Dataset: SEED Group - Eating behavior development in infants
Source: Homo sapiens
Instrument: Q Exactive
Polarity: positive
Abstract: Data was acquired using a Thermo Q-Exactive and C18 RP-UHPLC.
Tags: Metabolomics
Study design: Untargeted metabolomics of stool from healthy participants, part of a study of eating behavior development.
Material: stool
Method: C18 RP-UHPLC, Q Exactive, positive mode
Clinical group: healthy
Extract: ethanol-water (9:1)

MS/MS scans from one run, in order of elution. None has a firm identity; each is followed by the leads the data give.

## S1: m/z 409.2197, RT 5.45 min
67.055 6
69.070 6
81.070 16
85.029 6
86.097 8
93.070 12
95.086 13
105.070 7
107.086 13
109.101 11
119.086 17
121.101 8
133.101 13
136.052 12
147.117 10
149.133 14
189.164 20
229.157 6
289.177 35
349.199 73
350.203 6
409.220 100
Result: Precursor loses C2H4O2 to 349.199. Small ions: 149.133 C11H17+, 119.086 C9H11+, 81.070 C6H9+. No formula scored well. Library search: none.

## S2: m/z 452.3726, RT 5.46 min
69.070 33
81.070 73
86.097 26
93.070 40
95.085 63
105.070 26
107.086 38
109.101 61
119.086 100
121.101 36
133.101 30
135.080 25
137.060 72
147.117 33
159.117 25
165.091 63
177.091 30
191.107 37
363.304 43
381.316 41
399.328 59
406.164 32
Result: Assigned ions: 137.060 C8H9O2+, 119.086 C9H11+, 95.085 C7H11+, 81.070 C6H9+. Tentative composition C27H50NO4+. (p = 0.60)

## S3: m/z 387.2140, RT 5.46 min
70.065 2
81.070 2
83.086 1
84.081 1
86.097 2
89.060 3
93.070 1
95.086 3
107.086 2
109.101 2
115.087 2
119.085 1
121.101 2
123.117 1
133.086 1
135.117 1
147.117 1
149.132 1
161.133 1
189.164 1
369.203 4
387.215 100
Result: Precursor loses H2O to 369.203. Small ions: 95.086 C7H11+, 89.060 C4H9O2+, 81.070 C6H9+. Tentative formulas, best first: C18H31N2O7+ (100% of fragment height). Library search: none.

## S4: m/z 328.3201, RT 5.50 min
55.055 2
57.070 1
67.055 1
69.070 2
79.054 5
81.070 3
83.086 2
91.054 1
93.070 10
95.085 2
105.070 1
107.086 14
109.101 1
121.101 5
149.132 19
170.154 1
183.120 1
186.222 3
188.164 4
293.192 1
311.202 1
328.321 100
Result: Tentative composition C20H42NO2+. (p = 0.70)

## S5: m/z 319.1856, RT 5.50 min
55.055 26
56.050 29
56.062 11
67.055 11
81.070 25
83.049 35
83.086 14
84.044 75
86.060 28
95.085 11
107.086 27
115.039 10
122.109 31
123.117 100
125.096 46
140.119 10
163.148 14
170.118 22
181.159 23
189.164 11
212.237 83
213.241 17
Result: C14H27N2O6+; most likely C14H23NO6 as [M+NH4]+. No structure assigned. Likely class: Fatty Acyls. Another ion of the same compound would help confirm this. (p = 0.90)

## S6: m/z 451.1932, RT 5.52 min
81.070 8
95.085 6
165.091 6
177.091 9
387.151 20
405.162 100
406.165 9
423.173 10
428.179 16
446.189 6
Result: Small ions: 95.085 C7H11+, 81.070 C6H9+. No formula scored well. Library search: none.

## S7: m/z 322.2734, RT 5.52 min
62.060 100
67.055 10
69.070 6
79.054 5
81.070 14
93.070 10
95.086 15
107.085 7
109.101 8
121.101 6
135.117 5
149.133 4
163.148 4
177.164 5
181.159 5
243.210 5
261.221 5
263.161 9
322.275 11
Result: A weak lead: NAE 18:3, C20H35NO2, [M+H]+. (p = 0.96)

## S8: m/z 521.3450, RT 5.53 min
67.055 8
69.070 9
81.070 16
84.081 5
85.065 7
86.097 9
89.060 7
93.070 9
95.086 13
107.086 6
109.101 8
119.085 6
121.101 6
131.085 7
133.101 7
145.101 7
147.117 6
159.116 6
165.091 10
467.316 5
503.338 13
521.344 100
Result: Small ions: 95.086 C7H11+, 81.070 C6H9+, 69.070 C5H9+. No formula scored well. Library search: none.

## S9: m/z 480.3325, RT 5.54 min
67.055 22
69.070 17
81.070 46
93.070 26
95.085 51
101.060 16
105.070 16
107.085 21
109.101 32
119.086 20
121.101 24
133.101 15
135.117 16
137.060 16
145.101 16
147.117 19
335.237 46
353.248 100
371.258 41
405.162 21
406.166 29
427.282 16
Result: Tentative composition C27H46NO6+. Another ion of the same compound would help confirm this. (p = 0.71)

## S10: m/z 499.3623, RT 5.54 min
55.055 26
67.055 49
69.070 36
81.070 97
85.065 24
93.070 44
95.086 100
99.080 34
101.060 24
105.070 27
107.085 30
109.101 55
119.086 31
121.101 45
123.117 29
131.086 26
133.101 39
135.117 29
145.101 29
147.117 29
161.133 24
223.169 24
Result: Small ions: 109.101 C8H13+, 95.086 C7H11+, 81.070 C6H9+. No formula scored well. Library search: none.

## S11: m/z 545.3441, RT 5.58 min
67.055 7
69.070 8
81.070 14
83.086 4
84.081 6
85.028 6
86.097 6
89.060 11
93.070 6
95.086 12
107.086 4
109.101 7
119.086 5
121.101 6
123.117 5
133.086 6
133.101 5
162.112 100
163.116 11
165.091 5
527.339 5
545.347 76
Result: Tentative composition C30H50NaO7+. Another ion of the same compound would help confirm this.

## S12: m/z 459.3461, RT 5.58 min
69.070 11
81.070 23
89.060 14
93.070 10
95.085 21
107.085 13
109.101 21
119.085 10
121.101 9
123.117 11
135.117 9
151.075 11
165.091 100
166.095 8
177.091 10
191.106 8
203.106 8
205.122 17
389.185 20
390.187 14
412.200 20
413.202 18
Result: Assigned ions: 165.091 C10H13O2+, 109.101 C8H13+, 95.085 C7H11+, 81.070 C6H9+. C29H47O4+; most likely C29H46O4 as [M+H]+. No structure assigned. Likely class: Prenol lipids. (p = 0.82).
Ranked candidates for C29H46O4 [M+H]+: CC(=CCCC(C)CCCC(C)CCCC1(C)CCc2c(C)c(O)c(C)c(C)c2O1)C(=O)O (in silico): 13% | Cc1c(C)c2c(c(C=O)c1O)CCC(C)(C(=O)CCC(C)CCCC(C)CCCC(C)C)O2: 4% | other: 83%

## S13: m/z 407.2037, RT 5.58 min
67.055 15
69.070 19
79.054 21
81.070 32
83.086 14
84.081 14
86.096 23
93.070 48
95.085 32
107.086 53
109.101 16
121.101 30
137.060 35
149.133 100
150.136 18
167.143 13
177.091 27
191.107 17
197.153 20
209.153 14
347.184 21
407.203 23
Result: Precursor loses C2H4O2 to 347.184. Small ions: 149.133 C11H17+, 107.086 C8H11+, 93.070 C7H9+. No formula scored well. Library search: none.

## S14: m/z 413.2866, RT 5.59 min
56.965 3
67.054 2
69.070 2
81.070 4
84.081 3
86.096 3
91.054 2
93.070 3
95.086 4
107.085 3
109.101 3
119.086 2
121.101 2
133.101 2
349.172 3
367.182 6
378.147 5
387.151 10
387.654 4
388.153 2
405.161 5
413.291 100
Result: Small ions: 95.086 C7H11+, 86.096 C5H12N+, 81.070 C6H9+. No formula scored well. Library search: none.

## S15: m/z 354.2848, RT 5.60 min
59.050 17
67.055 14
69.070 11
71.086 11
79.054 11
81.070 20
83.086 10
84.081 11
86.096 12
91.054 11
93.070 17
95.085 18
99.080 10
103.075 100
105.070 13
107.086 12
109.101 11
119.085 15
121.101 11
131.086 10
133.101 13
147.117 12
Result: C17H40NO6+; most likely C17H36O6 as [M+NH4]+. No structure assigned. This scan alone may not settle the call. (p = 0.79).
Ranked candidates for C17H36O6 [M+NH4]+: CCCCCCOCCOCCOCCOCCOCCOC: 11% | other: 89%

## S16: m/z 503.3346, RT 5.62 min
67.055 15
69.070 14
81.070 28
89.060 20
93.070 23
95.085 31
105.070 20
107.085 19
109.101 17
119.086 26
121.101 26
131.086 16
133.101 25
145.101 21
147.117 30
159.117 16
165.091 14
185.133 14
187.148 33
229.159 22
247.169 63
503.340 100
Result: Small ions: 147.117 C11H15+, 95.085 C7H11+, 81.070 C6H9+. No formula scored well. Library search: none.

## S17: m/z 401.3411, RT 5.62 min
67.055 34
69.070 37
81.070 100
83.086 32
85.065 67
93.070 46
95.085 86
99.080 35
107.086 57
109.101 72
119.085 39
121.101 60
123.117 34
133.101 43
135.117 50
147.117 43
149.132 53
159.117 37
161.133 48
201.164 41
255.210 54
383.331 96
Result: Precursor loses H2O to 383.331. Small ions: 109.101 C8H13+, 95.085 C7H11+, 81.070 C6H9+. No formula scored well. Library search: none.

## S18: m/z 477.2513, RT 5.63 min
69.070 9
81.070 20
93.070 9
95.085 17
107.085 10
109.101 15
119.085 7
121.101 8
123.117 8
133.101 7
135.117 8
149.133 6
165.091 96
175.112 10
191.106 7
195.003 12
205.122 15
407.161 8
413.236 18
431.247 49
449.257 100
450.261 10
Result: Precursor loses CO to 449.257, CH2O2 to 431.247, CH2O2 + H2O to 413.236. Small ions: 109.101 C8H13+, 95.085 C7H11+, 81.070 C6H9+. Tentative formulas, best first: C25H38N2O5P+ (93% of fragment height). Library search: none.

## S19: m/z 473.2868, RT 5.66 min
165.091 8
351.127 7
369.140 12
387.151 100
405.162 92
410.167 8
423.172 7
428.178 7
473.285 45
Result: Tentative composition C26H42NaO6+. Another ion of the same compound would help confirm this. Some main peaks are unassigned, so the spectrum may be mixed.

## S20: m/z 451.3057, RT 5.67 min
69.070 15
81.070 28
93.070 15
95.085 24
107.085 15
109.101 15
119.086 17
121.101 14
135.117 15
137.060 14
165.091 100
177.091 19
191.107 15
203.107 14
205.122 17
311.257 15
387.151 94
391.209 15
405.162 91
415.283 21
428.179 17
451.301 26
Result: Precursor loses 2 H2O to 415.283. Tentative composition C26H43O6+. (p = 0.74)

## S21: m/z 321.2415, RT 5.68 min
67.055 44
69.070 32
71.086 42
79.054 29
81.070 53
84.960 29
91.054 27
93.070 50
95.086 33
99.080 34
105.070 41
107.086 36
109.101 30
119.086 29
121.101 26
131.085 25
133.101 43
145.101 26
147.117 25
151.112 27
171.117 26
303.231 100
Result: Precursor loses H2O to 303.231. Small ions: 93.070 C7H9+, 81.070 C6H9+, 67.055 C5H7+. No formula scored well. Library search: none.

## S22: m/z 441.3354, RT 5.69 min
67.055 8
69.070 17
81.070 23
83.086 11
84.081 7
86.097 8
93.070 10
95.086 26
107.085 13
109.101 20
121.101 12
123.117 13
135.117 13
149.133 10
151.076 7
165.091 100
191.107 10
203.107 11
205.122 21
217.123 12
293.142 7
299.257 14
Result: C29H45O3+; most likely C29H44O3 as [M+H]+. No structure assigned. Likely class: Prenol lipids. (p = 0.79).
Ranked candidates for C29H44O3 [M+H]+: Vatiquinone, CC(C)=CCCC(C)=CCCC(C)=CCCC(C)(O)CCC1=C(C)C(=O)C(C)=C(C)C1=O: 41% | 13'-hydroxy-alpha-tocotrienol, CC(=CCCC(C)=CCCC(C)=CCCC1(C)CCc2c(C)c(O)c(C)c(C)c2O1)CO: 13% | CC(C)=CCCC(C)=CCCC(C)=CCCC1(C)CCc2c(CO)c(O)c(C)c(C)c2O1: 6% | other: 40%
